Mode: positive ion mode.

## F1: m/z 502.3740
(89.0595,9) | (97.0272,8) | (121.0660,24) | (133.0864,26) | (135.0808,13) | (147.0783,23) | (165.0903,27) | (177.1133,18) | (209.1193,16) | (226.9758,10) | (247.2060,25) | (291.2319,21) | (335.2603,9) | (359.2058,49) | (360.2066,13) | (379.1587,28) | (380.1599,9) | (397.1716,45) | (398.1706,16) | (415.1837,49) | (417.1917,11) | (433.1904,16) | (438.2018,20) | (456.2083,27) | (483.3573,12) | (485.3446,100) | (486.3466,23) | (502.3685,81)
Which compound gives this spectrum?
Mass differences fit NH3 to 485.3446. Small ions: 135.0808 C9H11O+, 133.0864 C6H13O3+, 89.0595 C4H9O2+. Formula: undetermined. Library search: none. Observed at 402 s.

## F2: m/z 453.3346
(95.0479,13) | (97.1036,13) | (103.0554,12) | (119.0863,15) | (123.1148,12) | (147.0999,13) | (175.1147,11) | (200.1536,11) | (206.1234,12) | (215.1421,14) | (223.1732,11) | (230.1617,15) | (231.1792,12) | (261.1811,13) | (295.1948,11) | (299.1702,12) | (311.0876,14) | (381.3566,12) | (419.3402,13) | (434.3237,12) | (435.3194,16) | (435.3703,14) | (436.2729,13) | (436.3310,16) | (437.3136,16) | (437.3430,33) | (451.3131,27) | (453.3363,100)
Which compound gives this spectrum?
Tentative composition C30H45O3+. A better scan would help confirm this. Some main peaks are unassigned, so the spectrum may be mixed. Observed at 405 s.

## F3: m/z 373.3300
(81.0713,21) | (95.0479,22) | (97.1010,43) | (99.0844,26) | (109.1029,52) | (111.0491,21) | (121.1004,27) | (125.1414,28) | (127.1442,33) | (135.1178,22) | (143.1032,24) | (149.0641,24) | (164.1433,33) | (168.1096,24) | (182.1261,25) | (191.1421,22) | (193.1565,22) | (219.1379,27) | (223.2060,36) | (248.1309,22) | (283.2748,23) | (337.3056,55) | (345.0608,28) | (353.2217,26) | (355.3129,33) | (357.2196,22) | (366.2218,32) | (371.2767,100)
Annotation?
Small ions: 164.1433 C11H18N+, 121.1004 C9H13+, 97.1010 C7H13+. Formula: undetermined. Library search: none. Observed at 393 s.

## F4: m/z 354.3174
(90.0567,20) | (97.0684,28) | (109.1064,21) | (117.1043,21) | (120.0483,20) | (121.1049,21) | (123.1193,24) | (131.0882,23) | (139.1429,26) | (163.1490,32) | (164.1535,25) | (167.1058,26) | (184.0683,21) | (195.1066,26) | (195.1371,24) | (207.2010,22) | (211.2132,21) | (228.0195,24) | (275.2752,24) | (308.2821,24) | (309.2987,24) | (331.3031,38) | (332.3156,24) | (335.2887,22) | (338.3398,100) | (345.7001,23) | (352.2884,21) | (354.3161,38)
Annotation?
Small ions: 163.1490 C12H19+. Formula: undetermined. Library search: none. Observed at 440 s.

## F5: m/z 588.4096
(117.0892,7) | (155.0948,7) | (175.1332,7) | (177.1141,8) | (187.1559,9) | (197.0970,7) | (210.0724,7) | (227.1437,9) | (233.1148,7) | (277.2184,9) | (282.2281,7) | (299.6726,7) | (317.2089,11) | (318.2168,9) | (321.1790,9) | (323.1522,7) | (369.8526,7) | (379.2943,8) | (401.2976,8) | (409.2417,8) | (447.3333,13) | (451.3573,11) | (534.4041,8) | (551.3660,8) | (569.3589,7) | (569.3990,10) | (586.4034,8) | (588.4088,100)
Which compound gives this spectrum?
Likely formula C30H55N5O5 ([M+Na]+, ion C30H55N5NaO5+). This ion alone may not settle the call. Observed at 378 s.

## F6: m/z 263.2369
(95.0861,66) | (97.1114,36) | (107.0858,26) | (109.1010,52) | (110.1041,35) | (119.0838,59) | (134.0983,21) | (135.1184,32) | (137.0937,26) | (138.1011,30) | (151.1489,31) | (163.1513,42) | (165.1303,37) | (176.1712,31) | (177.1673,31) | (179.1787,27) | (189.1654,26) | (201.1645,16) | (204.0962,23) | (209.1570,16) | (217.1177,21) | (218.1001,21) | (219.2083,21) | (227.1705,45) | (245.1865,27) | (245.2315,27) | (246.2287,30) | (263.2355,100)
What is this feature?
Ion formula C18H31O+; adduct and structure open. Some main peaks are unassigned, so the spectrum may be mixed. Observed at 454 s.

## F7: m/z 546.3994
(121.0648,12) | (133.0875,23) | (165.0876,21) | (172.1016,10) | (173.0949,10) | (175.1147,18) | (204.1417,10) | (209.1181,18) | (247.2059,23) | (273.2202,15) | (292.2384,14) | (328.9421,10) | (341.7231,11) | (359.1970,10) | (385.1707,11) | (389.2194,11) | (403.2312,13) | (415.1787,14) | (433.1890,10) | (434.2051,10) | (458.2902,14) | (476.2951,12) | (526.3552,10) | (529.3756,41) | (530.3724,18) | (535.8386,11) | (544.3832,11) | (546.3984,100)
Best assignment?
Tentative composition C29H56NO8+. A better scan would help confirm this. Observed at 404 s.

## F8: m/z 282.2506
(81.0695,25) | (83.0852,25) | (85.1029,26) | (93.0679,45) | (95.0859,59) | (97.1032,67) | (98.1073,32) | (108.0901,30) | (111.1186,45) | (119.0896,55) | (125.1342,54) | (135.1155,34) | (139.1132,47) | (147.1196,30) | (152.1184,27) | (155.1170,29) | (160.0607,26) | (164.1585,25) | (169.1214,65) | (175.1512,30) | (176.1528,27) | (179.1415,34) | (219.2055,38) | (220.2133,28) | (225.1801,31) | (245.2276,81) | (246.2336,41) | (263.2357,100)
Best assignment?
Tentative composition C18H33O2+. What was isolated is the M+1 isotope of that ion. Observed at 379 s.

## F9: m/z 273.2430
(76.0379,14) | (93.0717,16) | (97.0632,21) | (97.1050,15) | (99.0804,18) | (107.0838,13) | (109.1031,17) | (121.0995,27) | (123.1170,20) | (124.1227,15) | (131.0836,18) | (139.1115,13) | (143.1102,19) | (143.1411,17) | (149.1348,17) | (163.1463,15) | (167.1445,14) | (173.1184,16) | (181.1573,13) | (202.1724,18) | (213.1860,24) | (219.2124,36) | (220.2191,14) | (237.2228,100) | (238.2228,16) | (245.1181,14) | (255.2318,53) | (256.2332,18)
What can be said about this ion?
Mass differences fit H2O to 255.2318. Ion formula C16H33O3+; adduct and structure open. Observed at 360 s.

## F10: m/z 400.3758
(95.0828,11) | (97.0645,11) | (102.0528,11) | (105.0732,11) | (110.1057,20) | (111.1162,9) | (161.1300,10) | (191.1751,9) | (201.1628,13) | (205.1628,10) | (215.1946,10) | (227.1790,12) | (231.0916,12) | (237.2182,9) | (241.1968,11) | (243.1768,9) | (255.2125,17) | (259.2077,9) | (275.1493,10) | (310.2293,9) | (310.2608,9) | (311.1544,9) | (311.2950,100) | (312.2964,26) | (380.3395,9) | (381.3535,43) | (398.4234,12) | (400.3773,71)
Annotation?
Small ions: 111.1162 C8H15+. Formula: undetermined. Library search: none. Observed at 410 s.

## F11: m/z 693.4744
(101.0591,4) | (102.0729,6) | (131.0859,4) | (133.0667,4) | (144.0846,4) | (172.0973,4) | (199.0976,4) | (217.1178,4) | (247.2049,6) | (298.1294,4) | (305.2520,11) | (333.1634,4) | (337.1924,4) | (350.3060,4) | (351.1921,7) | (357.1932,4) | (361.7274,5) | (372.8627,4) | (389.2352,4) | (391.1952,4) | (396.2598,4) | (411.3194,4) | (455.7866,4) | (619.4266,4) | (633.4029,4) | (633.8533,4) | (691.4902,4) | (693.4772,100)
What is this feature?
Tentative composition C34H70NaO12+. This ion alone may not settle the call. Observed at 410 s.

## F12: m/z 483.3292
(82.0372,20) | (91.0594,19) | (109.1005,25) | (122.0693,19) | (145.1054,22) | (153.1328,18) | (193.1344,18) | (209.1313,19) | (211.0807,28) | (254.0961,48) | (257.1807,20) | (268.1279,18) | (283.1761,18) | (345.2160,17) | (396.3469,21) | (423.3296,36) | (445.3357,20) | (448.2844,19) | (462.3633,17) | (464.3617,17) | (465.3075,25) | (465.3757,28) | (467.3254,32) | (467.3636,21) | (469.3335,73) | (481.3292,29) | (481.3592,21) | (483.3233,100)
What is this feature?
Small ions: 109.1005 C8H13+. Formula: undetermined. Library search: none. Observed at 432 s.

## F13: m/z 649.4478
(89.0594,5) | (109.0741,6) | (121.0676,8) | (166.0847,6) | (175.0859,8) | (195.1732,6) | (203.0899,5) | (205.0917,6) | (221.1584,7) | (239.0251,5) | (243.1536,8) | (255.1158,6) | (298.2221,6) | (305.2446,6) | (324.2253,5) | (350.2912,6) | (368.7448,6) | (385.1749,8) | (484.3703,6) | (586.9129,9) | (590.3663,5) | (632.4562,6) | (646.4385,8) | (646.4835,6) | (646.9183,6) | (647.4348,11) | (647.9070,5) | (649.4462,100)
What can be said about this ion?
Tentative composition C32H66NaO11+. This ion alone may not settle the call. Observed at 411 s.

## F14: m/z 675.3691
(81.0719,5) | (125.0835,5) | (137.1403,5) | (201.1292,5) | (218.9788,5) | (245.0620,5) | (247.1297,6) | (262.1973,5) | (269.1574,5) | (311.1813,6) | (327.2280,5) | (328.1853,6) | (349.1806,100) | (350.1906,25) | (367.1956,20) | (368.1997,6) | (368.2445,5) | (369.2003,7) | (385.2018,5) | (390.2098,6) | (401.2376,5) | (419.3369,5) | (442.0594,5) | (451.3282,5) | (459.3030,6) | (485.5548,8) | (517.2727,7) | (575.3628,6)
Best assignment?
Tentative composition C36H60NaO6S2+. This ion alone may not settle the call. Observed at 359 s.

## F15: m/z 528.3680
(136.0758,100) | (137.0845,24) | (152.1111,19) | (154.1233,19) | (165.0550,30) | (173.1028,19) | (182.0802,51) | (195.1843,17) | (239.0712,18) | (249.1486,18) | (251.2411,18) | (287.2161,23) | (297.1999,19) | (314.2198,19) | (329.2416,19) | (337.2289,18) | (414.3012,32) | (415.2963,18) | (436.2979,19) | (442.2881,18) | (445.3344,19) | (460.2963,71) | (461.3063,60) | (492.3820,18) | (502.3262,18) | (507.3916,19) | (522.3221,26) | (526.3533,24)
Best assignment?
Tentative composition C32H50NO5+. A better scan would help confirm this. Observed at 448 s.

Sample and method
Sample origin: Homo sapiens
Instrument: maXis
Preparation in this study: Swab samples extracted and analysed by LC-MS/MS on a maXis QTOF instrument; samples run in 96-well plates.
Material: skin of right hand
Study: Amazon skin and environmental samples
Keywords: Amazon, skin, environment
